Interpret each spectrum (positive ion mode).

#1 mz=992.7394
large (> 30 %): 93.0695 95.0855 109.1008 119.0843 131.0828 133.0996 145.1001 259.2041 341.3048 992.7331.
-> Tentative composition C57H102NO12+. Observed at 1093 s.

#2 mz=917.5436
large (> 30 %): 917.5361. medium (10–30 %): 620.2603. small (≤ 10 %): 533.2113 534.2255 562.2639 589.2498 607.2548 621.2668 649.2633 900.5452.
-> No confident formula. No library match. Observed at 1122 s.

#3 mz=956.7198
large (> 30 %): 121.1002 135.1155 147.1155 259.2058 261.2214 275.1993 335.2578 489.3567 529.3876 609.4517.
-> No confident formula. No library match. Observed at 1102 s.

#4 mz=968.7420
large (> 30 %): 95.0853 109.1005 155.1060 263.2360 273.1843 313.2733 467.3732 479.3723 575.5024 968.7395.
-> Tentative composition C55H102NO12+. Observed at 1105 s.

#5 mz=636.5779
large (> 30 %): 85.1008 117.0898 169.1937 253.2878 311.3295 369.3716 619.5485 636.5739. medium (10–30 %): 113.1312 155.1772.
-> Mass differences fit NH3 to 619.5485. Small ions: 85.1008 C6H13+. No confident formula. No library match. Observed at 1123 s.

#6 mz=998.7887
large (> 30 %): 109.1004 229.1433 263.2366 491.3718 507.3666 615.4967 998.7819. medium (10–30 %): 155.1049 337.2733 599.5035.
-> Small ions: 109.1004 C8H13+. No confident formula. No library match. Observed at 1116 s.

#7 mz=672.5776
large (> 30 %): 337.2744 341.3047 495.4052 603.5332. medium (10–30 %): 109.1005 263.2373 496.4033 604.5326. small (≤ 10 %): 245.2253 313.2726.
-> Ion formula C39H78NO7+; adduct and structure open. Observed at 1100 s.

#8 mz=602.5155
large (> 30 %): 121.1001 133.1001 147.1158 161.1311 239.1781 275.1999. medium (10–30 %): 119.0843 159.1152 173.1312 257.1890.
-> [M+NH4]+ of C38H64O4; a weak lead is CCC=CCC=CCC=CCC=CCC=CCCCC(=O)OC(CCCCCCCCC)CCCCCCCC(=O)O or something close to it. Observed at 1117 s.

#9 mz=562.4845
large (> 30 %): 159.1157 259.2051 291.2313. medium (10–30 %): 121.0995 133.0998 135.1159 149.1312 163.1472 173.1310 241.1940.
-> [M+NH4]+ of C35H60O4; a weak lead is CCC=CCC=CCC=CCC=CCCCCC(=O)OC(CCCCCCCCC)CCCCCCC(=O)O or something close to it. Class: Fatty Acyls. Observed at 1124 s.

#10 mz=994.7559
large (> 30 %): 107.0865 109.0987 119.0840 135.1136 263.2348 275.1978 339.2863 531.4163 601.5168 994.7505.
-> Tentative composition C57H104NO12+. Observed at 1125 s.

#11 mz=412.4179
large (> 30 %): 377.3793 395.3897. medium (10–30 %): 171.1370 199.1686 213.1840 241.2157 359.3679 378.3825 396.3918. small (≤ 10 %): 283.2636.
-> Mass differences fit NH3 to 395.3897, H2O + NH3 to 377.3793. No confident formula. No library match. Observed at 1089 s.

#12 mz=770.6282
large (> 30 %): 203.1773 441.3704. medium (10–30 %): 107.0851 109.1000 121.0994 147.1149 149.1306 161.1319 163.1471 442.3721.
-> Small ions: 163.1471 C12H19+, 161.1319 C12H17+, 107.0851 C8H11+. No confident formula. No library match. Observed at 1111 s.

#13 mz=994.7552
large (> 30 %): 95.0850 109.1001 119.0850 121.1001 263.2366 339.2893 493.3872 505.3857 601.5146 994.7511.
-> Tentative composition C57H104NO12+. Observed at 1108 s.

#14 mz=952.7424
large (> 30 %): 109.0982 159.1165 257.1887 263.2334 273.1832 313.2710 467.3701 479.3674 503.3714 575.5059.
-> Small ions: 159.1165 C12H15+. No confident formula. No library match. Observed at 1126 s.

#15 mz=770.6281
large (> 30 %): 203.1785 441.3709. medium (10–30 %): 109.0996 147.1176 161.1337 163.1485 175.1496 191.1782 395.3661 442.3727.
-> Small ions: 163.1485 C12H19+. No confident formula. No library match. Observed at 1116 s.

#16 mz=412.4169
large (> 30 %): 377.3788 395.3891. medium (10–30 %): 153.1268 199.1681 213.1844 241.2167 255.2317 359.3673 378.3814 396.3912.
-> Mass differences fit NH3 to 395.3891, H2O + NH3 to 377.3788. No confident formula. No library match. Observed at 1087 s.

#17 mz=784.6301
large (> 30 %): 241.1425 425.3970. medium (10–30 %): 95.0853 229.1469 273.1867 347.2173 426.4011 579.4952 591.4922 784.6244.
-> Small ions: 95.0853 C7H11+. No confident formula. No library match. Observed at 1097 s.

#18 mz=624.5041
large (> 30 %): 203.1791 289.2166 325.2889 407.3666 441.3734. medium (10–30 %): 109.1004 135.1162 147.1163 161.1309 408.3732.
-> Small ions: 147.1163 C11H15+, 135.1162 C10H15+, 109.1004 C8H13+. No confident formula. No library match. Observed at 1090 s.

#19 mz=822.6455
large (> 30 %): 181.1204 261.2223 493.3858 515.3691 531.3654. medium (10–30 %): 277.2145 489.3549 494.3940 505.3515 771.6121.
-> No confident formula. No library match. Observed at 1105 s.

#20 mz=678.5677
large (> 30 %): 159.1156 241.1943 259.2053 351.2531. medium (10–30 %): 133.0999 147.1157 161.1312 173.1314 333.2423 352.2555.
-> Tentative composition C41H76NO6+. Observed at 1109 s.

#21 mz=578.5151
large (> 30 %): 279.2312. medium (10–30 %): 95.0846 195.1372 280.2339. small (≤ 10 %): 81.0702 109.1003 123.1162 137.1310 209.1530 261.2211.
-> [M+NH4]+ of C36H64O4; a weak lead is FAHFA 18:1/18:2, CCCCCC=CCC=CC(CCCCCCC(=O)O)OC(=O)CCCCCCCC=CCCCCCCCC or something close to it. Class: Fatty Acyls. Observed at 1122 s.
Candidates for C36H64O4 [M+NH4]+, with the chance of each: CCCCCC=CCC=CCC=CCCCCC(=O)OC(CCCCCC)CCCCCCCCCCC(=O)O, p=6%; FAHFA 18:1/18:2, CCCCCC=CCC=CC(CCCCCCC(=O)O)OC(=O)CCCCCCCC=CCCCCCCCC, p=6%; not listed, p=88%

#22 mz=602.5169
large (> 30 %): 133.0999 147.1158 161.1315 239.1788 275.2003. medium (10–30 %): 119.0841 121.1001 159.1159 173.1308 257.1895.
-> [M+NH4]+ of C38H64O4; a weak lead is CCC=CCC=CCC=CCC=CCC=CCCCC(=O)OC(CCCCCCCCC)CCCCCCCC(=O)O or something close to it. Observed at 1119 s.

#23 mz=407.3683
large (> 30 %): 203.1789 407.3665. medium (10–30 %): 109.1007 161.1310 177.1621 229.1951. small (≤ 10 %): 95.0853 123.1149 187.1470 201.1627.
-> Tentative composition C30H47+. This ion alone may not settle the call. Observed at 1107 s.

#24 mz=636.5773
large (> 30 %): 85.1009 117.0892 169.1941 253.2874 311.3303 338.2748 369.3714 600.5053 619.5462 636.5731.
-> Small ions: 169.1941 C12H25+, 85.1009 C6H13+. No confident formula. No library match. Observed at 1128 s.

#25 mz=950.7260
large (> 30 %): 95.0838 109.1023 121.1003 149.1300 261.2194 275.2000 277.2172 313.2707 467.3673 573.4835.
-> Tentative composition C55H100NO11+. This ion alone may not settle the call. Observed at 1103 s.

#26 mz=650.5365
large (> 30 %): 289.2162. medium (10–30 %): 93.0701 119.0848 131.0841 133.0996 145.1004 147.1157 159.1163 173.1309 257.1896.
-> C39H72NO6+; most likely C39H68O6 as [M+NH4]+. No structure assigned. Observed at 1096 s.

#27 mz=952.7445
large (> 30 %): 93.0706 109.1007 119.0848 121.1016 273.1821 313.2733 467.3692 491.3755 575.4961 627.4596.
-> Small ions: 119.0848 C9H11+, 109.1007 C8H13+. No confident formula. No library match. Observed at 1110 s.

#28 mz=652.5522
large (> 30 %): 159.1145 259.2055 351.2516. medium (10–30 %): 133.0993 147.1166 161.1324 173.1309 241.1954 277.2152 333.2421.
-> Tentative composition C39H74NO6+. Observed at 1107 s.

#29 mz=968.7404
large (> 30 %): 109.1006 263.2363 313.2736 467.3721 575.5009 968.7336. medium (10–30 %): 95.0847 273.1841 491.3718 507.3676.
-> Tentative composition C55H102NO12+. Observed at 1097 s.

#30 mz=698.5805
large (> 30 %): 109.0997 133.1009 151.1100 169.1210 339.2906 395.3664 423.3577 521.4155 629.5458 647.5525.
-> No confident formula. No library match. Observed at 1098 s.

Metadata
Sample origin: Euphorbia segetalis
MS platform: Maxis II q-TOF
Preparation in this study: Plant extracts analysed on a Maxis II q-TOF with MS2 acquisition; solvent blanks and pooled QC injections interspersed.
Project: Various plant parts
Accession: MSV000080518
